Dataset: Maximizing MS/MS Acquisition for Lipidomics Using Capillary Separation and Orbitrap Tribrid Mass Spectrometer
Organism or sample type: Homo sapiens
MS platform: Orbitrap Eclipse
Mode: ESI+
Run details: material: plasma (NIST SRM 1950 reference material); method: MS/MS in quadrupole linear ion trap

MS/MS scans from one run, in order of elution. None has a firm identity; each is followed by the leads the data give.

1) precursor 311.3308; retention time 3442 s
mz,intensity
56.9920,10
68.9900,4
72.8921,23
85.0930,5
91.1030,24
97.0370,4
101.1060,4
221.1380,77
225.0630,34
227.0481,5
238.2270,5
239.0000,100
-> Reads as siloxane background ion. A better scan would help confirm this.

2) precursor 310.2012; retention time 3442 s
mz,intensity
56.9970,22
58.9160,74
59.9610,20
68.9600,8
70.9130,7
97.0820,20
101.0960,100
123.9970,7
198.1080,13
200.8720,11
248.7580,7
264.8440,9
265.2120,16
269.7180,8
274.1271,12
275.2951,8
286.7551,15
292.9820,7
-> Ion formula C17H28NO4+; adduct and structure open. Some main peaks are unassigned, so the spectrum may be mixed.

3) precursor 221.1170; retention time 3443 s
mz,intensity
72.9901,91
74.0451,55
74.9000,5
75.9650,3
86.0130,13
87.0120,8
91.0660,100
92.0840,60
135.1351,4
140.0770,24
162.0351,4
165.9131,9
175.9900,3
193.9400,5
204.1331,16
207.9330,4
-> Best ion formula, uncertain: C13H17O3+. Possibly formed in the source. Some main peaks are unassigned, so the spectrum may be mixed.

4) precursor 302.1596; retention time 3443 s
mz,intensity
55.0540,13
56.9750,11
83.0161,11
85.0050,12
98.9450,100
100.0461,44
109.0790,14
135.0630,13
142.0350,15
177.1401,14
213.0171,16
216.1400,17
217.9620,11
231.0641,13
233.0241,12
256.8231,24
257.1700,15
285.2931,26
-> Ion formula C14H24NO6+; adduct and structure open. A better scan would help confirm this. Some main peaks are unassigned, so the spectrum may be mixed.

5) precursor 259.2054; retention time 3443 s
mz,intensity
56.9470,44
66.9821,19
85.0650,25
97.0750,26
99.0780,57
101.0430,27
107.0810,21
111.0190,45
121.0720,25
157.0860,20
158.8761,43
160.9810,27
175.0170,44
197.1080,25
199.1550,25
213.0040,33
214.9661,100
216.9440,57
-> No confident match or formula.

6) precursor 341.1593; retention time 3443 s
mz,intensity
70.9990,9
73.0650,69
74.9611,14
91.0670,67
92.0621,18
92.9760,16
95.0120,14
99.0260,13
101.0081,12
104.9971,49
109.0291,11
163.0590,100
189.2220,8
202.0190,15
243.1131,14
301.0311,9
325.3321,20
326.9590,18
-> No annotation.

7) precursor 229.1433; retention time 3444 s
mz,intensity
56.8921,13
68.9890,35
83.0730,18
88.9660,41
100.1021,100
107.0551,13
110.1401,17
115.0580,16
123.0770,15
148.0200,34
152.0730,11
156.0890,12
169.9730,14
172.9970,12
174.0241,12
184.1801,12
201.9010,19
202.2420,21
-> Unassigned.

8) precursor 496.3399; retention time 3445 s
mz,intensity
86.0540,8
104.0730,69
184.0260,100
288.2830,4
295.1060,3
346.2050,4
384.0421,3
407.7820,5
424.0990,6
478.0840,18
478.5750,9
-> Best ion formula, uncertain: C24H51NO7P+. A better scan would help confirm this. Some main peaks are unassigned, so the spectrum may be mixed.

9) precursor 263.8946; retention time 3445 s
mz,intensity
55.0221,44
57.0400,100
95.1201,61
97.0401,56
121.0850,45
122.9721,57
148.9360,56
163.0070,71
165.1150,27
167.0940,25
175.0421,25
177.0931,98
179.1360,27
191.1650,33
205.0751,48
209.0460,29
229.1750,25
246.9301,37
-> Unassigned.

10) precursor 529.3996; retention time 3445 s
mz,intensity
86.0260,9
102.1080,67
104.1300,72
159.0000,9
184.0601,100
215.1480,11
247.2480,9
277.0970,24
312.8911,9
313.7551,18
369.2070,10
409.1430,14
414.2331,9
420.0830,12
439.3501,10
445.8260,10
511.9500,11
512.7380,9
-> Best ion formula, uncertain: C32H53N2O4+.

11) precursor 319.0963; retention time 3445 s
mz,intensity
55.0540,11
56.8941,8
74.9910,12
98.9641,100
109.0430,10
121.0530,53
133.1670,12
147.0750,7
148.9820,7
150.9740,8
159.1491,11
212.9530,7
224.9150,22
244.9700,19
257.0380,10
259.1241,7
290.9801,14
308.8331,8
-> Unassigned.

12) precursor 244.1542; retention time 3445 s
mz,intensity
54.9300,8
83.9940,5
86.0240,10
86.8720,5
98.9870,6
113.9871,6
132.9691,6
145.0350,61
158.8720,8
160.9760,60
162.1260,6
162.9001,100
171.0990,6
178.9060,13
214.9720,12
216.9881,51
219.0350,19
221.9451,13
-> Best ion formula, uncertain: C12H22NO4+. Some main peaks are unassigned, so the spectrum may be mixed.

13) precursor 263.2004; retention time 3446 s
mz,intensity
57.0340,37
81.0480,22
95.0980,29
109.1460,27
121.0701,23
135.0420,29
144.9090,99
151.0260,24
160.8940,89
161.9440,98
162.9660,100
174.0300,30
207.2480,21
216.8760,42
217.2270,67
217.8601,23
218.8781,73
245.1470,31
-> Best ion formula, uncertain: C17H27O2+. Some main peaks are unassigned, so the spectrum may be mixed.

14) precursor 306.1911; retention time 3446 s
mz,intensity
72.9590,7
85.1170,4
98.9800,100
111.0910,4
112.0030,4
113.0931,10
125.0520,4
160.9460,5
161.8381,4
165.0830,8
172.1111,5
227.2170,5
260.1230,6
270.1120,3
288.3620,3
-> Best ion formula, uncertain: C14H28NO6+. A better scan would help confirm this. Some main peaks are unassigned, so the spectrum may be mixed.

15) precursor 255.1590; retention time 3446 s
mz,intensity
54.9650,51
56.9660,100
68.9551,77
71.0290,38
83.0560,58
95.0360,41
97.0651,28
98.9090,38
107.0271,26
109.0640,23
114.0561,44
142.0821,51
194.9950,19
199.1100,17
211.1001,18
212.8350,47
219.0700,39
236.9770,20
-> Unknown.

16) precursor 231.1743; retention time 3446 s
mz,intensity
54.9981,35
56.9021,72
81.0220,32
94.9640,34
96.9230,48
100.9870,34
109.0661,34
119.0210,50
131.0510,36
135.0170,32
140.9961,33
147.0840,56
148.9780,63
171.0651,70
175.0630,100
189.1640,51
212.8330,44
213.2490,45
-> Precursor loses C2H2O to 189.1640.

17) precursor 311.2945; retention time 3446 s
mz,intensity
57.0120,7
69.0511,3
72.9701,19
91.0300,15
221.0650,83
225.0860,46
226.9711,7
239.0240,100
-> Best ion formula, uncertain: C20H39O2+. Some main peaks are unassigned, so the spectrum may be mixed.

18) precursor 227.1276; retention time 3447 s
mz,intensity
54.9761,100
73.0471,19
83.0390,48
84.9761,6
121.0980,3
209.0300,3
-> Ion formula C12H19O4+; adduct and structure open. A better scan would help confirm this. Some main peaks are unassigned, so the spectrum may be mixed.

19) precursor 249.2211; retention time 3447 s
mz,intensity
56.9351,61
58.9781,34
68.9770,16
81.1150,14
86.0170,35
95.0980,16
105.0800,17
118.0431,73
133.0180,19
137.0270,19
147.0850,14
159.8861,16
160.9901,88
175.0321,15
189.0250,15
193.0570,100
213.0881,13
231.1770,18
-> Not annotated.

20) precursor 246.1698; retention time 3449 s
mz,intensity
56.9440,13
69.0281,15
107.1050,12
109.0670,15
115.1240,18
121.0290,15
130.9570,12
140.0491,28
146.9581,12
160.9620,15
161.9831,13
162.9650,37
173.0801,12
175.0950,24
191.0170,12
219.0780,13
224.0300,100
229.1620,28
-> Best ion formula, uncertain: C12H24NO4+. Some main peaks are unassigned, so the spectrum may be mixed.

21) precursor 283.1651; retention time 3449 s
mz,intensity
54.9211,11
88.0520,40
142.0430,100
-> Best ion formula, uncertain: C14H23N2O4+. A better scan would help confirm this. Some main peaks are unassigned, so the spectrum may be mixed.

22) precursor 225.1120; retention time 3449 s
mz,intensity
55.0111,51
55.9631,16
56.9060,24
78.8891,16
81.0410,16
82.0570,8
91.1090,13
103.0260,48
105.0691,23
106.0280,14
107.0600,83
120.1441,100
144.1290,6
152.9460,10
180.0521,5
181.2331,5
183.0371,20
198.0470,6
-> Ion formula C12H17O4+; adduct and structure open. A better scan would help confirm this. Some main peaks are unassigned, so the spectrum may be mixed.

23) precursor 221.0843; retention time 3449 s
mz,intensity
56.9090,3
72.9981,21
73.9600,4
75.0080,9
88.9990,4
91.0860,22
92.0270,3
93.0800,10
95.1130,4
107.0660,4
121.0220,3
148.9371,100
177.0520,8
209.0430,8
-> Not annotated.

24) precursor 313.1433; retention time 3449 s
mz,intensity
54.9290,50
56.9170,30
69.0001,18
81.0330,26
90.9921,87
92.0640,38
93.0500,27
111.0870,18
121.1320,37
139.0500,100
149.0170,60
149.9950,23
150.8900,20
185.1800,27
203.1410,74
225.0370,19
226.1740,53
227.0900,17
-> No confident match or formula.

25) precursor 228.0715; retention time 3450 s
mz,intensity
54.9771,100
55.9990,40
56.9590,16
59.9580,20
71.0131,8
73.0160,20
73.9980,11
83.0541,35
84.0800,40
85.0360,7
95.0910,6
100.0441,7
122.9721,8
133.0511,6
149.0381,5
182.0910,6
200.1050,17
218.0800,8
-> No confident match or formula.
